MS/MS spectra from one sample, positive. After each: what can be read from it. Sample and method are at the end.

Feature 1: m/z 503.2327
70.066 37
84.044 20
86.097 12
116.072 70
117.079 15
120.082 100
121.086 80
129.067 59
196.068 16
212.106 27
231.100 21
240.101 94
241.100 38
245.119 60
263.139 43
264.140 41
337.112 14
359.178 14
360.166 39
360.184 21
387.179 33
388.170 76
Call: Likely formula C24H31N5O7 ([M+H]+, ion C24H32N5O7+). The selected precursor is its M+1 isotope peak. Retention 663 s.

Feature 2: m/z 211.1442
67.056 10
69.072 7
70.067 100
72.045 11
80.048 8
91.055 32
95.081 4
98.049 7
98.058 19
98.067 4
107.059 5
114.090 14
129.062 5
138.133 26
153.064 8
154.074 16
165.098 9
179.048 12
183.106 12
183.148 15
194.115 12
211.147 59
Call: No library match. No formula scored well. Low-mass fragments fit 91.055 C7H7+, 72.045 C3H6NO+. Commonly read as 91.055 (benzyl or tropylium), though other structures fit. Retention 664 s.

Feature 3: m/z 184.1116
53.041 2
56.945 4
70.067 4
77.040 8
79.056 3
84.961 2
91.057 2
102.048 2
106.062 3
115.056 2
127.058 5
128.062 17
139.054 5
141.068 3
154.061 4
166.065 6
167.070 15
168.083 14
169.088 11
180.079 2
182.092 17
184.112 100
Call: Likely formula C13H13N ([M+H]+, ion C13H14N+). Retention 665 s.

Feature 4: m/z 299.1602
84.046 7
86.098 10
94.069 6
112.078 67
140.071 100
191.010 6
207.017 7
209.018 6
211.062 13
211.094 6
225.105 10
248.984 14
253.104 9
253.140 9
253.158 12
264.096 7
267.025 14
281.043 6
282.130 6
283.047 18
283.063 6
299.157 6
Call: Likely formula C14H22N2O5 ([M+H]+, ion C14H23N2O5+). Retention 665 s.

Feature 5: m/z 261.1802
56.053 30
57.040 12
74.062 37
84.045 11 C4H6NO+ (C8H19NO3 lost)
86.097 90 C5H12N+ (C7H13NO4 lost)
104.050 18 C7H6N+ (C5H19NO4 lost)
118.067 14
142.126 14
145.076 38 C9H9N2+ (C3H16O4 lost)
146.085 100
147.093 64 C9H11N2+ (C3H14O4 lost)
156.083 29
160.102 18
160.134 54 C8H18NO2+ (C4H7NO2 lost)
169.074 10
185.116 30 C10H17O3+ (C2H8N2O lost)
187.143 65 C9H19N2O2+ (C3H6O2 lost)
189.064 16
201.140 11
215.158 26
243.154 27
245.144 18
Call: Likely formula C12H24N2O4 ([M+H]+, ion C12H25N2O4+). Likely class: Carboxylic acids and derivatives. This scan alone may not settle the call. Retention 666 s.
Possible structures for C12H24N2O4 [M+H]+ (probability): CCOC(=O)C(NC(=O)C(N)C(C)O)C(C)CC (in silico) (0.15); something else (0.85)

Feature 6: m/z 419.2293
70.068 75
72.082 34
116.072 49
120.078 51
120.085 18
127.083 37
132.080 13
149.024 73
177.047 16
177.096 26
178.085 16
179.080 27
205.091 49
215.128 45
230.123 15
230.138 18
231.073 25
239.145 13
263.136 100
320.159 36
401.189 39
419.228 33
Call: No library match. No formula scored well. Low-mass fragments fit 116.072 C5H10NO2+, 72.082 C4H10N+. Retention 666 s.

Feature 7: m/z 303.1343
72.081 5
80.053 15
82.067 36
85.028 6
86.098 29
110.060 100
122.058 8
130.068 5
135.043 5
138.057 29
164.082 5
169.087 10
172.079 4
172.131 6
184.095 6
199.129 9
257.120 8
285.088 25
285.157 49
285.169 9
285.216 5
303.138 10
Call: Best ion formula, uncertain: C16H19N2O4+. Retention 667 s.

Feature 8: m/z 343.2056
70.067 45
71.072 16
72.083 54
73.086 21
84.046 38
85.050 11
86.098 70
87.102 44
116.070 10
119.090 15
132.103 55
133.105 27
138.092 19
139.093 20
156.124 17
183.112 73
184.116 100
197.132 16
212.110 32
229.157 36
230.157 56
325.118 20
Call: Best ion formula, uncertain: C16H28N3O5+. The selected precursor is its M+1 isotope peak. Retention 667 s.

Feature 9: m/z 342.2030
55.059 8
70.068 30
72.083 55
84.046 39 C4H6NO+
86.098 73
118.088 4
132.102 44 C6H14NO2+
138.090 16
155.119 12 C8H15N2O+ (C8H13NO4 lost)
183.113 100 C9H15N2O2+ (C7H13NO3 lost)
183.145 6
197.129 9 C10H17N2O2+ (C6H11NO3 lost)
211.110 8
211.142 4
229.155 61 C11H21N2O3+ (C5H7NO2 lost)
231.172 4
296.180 7
Call: Likely formula C16H27N3O5 ([M+H]+, ion C16H28N3O5+). Likely class: Carboxylic acids and derivatives. Retention 668 s.
Possible structures for C16H27N3O5 [M+H]+ (probability): CC(C)CC(NC(=O)C(NC(=O)C1CCC(=O)N1)C(C)C)C(=O)O (in silico) (0.09); CCC(C)C(NC(=O)C(NC(=O)C1CCC(=O)N1)C(C)C)C(=O)O (in silico) (0.04); something else (0.87)

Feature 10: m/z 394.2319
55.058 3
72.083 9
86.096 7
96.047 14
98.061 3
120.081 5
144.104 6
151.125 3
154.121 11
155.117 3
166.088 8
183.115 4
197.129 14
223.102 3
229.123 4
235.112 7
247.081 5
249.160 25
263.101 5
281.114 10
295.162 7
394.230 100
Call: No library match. No formula scored well. Low-mass fragments fit 120.081 C8H10N+, 86.096 C5H12N+. Commonly read as 120.081 (phenylalanine immonium), 86.096 (leucine or isoleucine immonium), though other structures fit. Retention 668 s.

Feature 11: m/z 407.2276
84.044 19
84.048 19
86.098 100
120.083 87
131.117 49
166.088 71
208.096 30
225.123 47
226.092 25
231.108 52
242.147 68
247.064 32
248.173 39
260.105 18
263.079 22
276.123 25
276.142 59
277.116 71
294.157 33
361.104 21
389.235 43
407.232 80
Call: Best ion formula, uncertain: C20H31N4O5+. Retention 668 s.

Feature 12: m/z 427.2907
55.056 12
70.067 21
72.083 56
86.098 52 C5H12N+
116.070 33 C5H10NO2+
136.075 9 C8H10NO+
153.056 13 C8H9O3+
171.150 58 C9H19N2O+
183.148 10 C10H19N2O+
185.163 56
197.121 9
199.143 97 C10H19N2O2+
213.160 100 C11H21N2O2+
215.141 25
229.149 10
229.164 14
239.136 14 C7H19N4O5+ (C14H20 lost)
271.105 8 C10H15N4O5+ (C11H24 lost)
312.234 48
314.207 23 C15H28N3O4+ (C6H11NO lost)
409.187 16
427.288 23 C21H39N4O5+ precursor
Call: Best ion formula, uncertain: C21H39N4O5+. This scan alone may not settle the call. Retention 668 s.

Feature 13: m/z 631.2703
84.044 4
101.072 8 C4H9N2O+
116.071 4 C5H10NO2+
120.082 11 C8H10N+
129.068 5
195.079 3
213.089 3
223.070 5
231.111 8
240.098 32 C10H14N3O4+
241.081 23
263.130 4 C16H15N4+
263.150 6
341.147 11
352.126 8
364.188 3
368.164 7 C13H26N3O9+
369.139 100
488.214 5
516.205 56
585.253 6
Call: Likely formula C29H38N6O10 ([M+H]+, ion C29H39N6O10+). Likely class: Polypeptides. Retention 668 s.
Possible structures for C29H38N6O10 [M+H]+ (probability): NC(=O)CCC(NC(=O)C1CCC(=O)N1)C(=O)NC(CCC(=O)O)C(=O)NC(Cc1ccccc1)C(=O)N1CCCC1C(=O)O (in silico) (0.17); something else (0.83)

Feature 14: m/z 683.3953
86.096 9 C5H12N+
132.103 40 C6H14NO2+
183.110 14 C4H15N4O4+
211.110 7
229.156 16 C11H21N2O3+
296.180 5
324.187 6 C11H26N5O6+
324.208 5 C20H26N3O+
341.111 4
342.202 100 C16H28N3O5+
474.238 7
Call: Best ion formula, uncertain: C32H55N6O10+. Another ion of the same compound would help confirm this. Retention 668 s.

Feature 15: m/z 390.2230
69.073 7
76.040 6 C2H6NO2+
86.098 5
98.098 13
118.049 3
132.105 3
140.070 3
144.062 3
144.102 100 C7H14NO2+
168.067 4
173.133 6 C13H17+
186.091 4
194.116 5
219.133 12 C9H19N2O4+ (C8H13NO3 lost)
222.112 14
231.137 34 C15H19O2+ (C2H13N3O5 lost)
241.123 7 C16H17O2+ (CH15N3O5 lost)
259.129 13 C11H19N2O5+ (C6H13NO2 lost)
287.145 3
372.224 5
390.222 11 C17H32N3O7+ precursor
Call: Likely formula C17H31N3O7 ([M+H]+, ion C17H32N3O7+). Retention 669 s.

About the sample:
Source given for the study: vinegar
MS platform: Agilent 5977B,  TripleTOF5600
Material: commercial vinegar
Dataset: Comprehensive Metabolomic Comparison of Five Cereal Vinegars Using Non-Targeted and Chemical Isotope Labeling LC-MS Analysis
